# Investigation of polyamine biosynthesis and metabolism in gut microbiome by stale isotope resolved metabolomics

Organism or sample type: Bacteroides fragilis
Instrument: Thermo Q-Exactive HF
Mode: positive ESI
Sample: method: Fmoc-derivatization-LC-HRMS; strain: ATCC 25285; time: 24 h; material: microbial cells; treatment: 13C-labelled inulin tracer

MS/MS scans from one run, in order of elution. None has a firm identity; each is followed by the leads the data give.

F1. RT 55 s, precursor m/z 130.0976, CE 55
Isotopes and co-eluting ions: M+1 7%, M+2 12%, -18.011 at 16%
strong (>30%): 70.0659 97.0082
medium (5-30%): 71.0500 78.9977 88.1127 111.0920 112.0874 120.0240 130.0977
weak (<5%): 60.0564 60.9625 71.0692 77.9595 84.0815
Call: Composition C5H12N3O+; not identified further.

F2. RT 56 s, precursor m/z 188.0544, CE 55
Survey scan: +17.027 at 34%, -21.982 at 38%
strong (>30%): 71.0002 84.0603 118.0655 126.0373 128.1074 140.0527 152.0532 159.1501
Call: Composition C6H7N5NaO+; not identified further. This ion alone may not settle the call.

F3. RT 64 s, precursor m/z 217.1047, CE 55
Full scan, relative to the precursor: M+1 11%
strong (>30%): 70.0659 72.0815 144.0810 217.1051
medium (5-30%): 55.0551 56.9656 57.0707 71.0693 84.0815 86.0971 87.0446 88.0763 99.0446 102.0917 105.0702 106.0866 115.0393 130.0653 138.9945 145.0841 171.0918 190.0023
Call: Fragments with one fitting formula: 106.0866 C4H12NO2+, 105.0702 C8H9+, 88.0763 C4H10NO+, 86.0971 C5H12N+. Formula: undetermined. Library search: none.
